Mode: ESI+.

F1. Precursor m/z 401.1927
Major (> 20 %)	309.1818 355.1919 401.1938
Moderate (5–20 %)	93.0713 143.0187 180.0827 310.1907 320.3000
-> Tentative composition C21H30NaO6+. Another ion of the same compound would help confirm this. Retention time: 298 s.

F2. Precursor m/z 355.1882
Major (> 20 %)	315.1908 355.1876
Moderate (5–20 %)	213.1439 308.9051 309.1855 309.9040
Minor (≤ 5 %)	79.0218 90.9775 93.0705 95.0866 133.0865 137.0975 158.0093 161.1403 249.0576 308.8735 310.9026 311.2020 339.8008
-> Tentative composition C20H28NaO4+. Retention time: 315 s.

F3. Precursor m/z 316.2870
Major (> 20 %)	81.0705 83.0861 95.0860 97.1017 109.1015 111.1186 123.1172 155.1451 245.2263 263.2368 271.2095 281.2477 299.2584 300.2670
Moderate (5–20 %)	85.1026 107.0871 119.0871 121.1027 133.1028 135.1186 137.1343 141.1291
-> Fragments with one fitting formula: 109.1015 C8H13+, 97.1017 C7H13+, 95.0860 C7H11+, 83.0861 C6H11+, 81.0705 C6H9+. Retention time: 333 s.

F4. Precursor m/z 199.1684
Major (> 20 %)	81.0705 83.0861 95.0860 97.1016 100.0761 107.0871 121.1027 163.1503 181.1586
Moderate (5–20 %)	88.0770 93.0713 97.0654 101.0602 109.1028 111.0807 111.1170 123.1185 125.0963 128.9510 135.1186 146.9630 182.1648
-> [M+H]+ of C12H22O2; best candidate, uncertain: 5-Dodecanolide, CCCCCCCC1CCCC(=O)O1. Likely class: Lactones. A better scan would help confirm this. Retention time: 311 s.
Peak assignments: 81.0705 C6H9+; 83.0861 C6H11+; 95.0860 C7H11+; 97.0654 C6H9O+; 97.1016 C7H13+; 101.0602 C5H9O2+ (loss of C7H14); 111.0807 C7H11O+ (loss of C5H12O); 111.1170 C8H15+ (loss of C4H8O2); 125.0963 C8H13O+ (loss of C4H10O); 181.1586 C12H21O+ (loss of H2O)
Structure candidates for C12H22O2 [M+H]+, most likely first: 5-Dodecanolide, CCCCCCCC1CCCC(=O)O1: 66%; gamma-Dodecalactone, CCCCCCCCC1CCC(=O)O1: 4%; 7-Hexyloxepan-2-one, CCCCCCC1CCCCC(=O)O1: 4%; not listed: 26%

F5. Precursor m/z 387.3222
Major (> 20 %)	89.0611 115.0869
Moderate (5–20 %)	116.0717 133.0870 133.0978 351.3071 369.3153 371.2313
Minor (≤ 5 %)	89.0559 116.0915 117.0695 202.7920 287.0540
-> Tentative composition C21H43N2O4+. The call may need more than this one scan. Retention time: 287 s.
Peak assignments: 115.0869 C5H11N2O+; 116.0717 C5H10NO2+; 133.0978 C5H13N2O2+
Structure candidates for C21H42N2O4 [M+H]+, most likely first: 3-hydroxyhexadecanoyl ornithine, CCCCCCCCCCCCCC(O)CC(=O)NC(CCCN)C(=O)O: 28%; not listed: 72%

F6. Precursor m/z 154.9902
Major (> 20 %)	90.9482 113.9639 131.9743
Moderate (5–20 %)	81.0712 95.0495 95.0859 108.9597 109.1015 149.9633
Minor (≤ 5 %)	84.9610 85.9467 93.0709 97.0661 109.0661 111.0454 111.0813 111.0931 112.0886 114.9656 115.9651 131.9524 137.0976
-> Likely iron adduct ion: FeC4H7N2O+. Retention time: 180 s.

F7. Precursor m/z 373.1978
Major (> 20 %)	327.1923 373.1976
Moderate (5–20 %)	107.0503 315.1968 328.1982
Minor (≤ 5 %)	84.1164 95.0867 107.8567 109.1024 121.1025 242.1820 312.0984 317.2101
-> Fragments with one fitting formula: 121.1025 C9H13+, 109.1024 C8H13+, 107.0503 C7H7O+, 95.0867 C7H11+. Retention time: 315 s.

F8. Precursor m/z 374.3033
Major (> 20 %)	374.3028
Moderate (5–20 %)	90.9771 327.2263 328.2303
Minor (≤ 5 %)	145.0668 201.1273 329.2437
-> Ion formula C22H41NNaO2+; adduct and structure open. Another ion of the same compound would help confirm this. Retention time: 338 s.

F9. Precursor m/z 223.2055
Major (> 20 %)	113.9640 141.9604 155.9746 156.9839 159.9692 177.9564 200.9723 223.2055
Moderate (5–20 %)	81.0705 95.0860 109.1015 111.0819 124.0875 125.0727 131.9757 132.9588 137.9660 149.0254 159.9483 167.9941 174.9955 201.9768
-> Likely formula C15H26O ([M+H]+, ion C15H27O+). Some main peaks are unassigned, so the spectrum may be mixed. Retention time: 336 s.

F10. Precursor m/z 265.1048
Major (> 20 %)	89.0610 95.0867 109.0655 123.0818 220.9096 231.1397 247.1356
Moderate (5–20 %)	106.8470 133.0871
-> Fragments with one fitting formula: 133.0871 C6H13O3+, 109.0655 C7H9O+, 95.0867 C7H11+. Retention time: 254 s.

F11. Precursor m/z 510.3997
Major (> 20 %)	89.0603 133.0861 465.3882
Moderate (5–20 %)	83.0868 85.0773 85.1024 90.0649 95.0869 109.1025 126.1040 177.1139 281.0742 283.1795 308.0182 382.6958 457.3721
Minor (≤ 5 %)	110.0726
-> Likely formula C26H52O8 ([M+NH4]+, ion C26H56NO8+). A better scan would help confirm this. Retention time: 348 s.
Peak assignments: 83.0868 C6H11+; 85.1024 C6H13+; 89.0603 C4H9O2+; 95.0869 C7H11+; 109.1025 C8H13+; 133.0861 C6H13O3+; 177.1139 C8H17O4+
Structure candidates for C26H52O8 [M+NH4]+, most likely first: CCCCCCCCCCCCCCOCCOCCOCCOCCOCCOCC(=O)O: 10%; not listed: 90%

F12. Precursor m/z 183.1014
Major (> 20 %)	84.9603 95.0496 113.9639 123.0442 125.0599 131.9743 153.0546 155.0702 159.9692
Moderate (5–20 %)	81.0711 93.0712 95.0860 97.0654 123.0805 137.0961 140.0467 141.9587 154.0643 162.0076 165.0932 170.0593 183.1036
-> Likely formula C10H14O3 ([M+H]+, ion C10H15O3+). Retention time: 191 s.
Peak assignments: 81.0711 C6H9+; 93.0712 C7H9+ (loss of C3H6O3); 95.0496 C6H7O+ (loss of C4H8O2); 95.0860 C7H11+ (loss of C3H4O3); 97.0654 C6H9O+ (loss of C4H6O2); 123.0442 C7H7O2+ (loss of C3H8O); 123.0805 C8H11O+ (loss of C2H4O2); 125.0599 C7H9O2+ (loss of C3H6O); 137.0961 C9H13O+ (loss of CH2O2); 140.0467 C7H8O3+•; 153.0546 C8H9O3+ (loss of C2H6); 155.0702 C8H11O3+ (loss of C2H4); 183.1036 precursor

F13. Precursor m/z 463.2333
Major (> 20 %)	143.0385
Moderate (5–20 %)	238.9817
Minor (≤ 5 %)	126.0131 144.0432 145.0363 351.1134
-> Tentative composition C20H40NaO8S+. Another ion of the same compound would help confirm this. Retention time: 325 s.

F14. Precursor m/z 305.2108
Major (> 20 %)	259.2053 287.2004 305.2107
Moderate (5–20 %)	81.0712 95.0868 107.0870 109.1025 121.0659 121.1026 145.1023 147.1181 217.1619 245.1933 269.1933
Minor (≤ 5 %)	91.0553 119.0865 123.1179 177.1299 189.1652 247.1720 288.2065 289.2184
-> Fragments with one fitting formula: 147.1181 C11H15+, 145.1023 C11H13+, 123.1179 C9H15+, 121.0659 C8H9O+, 119.0865 C9H11+, 91.0553 C7H7+. Retention time: 316 s.

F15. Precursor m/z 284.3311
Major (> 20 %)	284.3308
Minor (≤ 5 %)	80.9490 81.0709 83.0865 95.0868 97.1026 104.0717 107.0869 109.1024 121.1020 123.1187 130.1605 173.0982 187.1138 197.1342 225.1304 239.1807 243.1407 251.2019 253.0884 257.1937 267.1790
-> Tentative composition C19H42N+. Retention time: 313 s.

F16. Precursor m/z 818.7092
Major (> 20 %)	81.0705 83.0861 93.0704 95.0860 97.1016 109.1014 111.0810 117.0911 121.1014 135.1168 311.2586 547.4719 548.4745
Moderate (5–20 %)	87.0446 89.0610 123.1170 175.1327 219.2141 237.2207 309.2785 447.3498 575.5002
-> Fragments with one fitting formula: 135.1168 C10H15+, 123.1170 C9H15+, 121.1014 C9H13+, 111.0810 C7H11O+, 109.1014 C8H13+, 97.1016 C7H13+, 95.0860 C7H11+, 93.0704 C7H9+, 87.0446 C4H7O2+, 83.0861 C6H11+, 81.0705 C6H9+. Retention time: 380 s.

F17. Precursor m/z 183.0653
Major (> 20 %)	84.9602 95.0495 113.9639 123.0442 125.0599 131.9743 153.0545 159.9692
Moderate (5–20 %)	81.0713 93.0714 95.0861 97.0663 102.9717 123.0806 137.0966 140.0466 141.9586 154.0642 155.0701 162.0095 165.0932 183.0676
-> Likely formula C9H10O4 ([M+H]+, ion C9H11O4+). Some main peaks are unassigned, so the spectrum may be mixed. Retention time: 197 s.

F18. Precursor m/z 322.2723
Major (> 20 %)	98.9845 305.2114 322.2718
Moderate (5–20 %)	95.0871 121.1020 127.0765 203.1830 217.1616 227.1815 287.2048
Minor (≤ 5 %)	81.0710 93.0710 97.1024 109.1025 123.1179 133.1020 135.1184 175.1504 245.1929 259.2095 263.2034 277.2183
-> Fragments with one fitting formula: 121.1020 C9H13+, 97.1024 C7H13+, 93.0710 C7H9+, 81.0710 C6H9+. Retention time: 317 s.

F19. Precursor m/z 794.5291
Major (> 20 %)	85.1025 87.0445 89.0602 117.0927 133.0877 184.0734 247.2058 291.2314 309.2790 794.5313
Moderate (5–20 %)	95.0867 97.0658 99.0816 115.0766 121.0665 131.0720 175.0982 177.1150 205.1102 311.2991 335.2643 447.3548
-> Fragments with one fitting formula: 115.0766 C6H11O2+, 99.0816 C6H11O+, 97.0658 C6H9O+, 95.0867 C7H11+, 89.0602 C4H9O2+, 87.0445 C4H7O2+. Retention time: 332 s.

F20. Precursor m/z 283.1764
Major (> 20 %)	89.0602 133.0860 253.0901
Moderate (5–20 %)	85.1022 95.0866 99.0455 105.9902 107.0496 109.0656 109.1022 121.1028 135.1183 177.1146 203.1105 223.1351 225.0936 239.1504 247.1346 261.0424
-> Tentative composition C13H23N4O3+. Retention time: 191 s.
Peak assignments: 85.1022 C6H13+; 95.0866 C7H11+; 99.0455 C5H7O2+; 107.0496 C7H7O+; 109.0656 C7H9O+; 109.1022 C8H13+; 135.1183 C10H15+; 239.1504 C11H19N4O2+ (loss of C2H4O)

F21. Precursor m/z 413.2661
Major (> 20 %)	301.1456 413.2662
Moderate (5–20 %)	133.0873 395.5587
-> Ion formula C24H38NaO4+; adduct and structure open. A better scan would help confirm this. Retention time: 59 s.

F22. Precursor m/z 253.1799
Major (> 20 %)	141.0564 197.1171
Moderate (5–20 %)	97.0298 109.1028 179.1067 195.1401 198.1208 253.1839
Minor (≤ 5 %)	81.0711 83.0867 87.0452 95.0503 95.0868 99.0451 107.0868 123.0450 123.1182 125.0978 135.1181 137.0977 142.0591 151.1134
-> Tentative composition C15H25O3+. The call may need more than this one scan. Retention time: 302 s.
Peak assignments: 83.0867 C6H11+; 97.0298 C5H5O2+; 99.0451 C5H7O2+; 123.0450 C7H7O2+; 179.1067 C11H15O2+ (loss of C4H10O); 197.1171 C11H17O3+ (loss of C4H8); 253.1839 precursor

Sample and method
Source given for the study: environmental samples
MS platform: Q Exactive
Preparation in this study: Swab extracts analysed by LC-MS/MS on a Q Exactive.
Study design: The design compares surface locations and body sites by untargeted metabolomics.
Sample metadata: area: passenger; material: car surface swab
Study: MS Human habitat Group 3
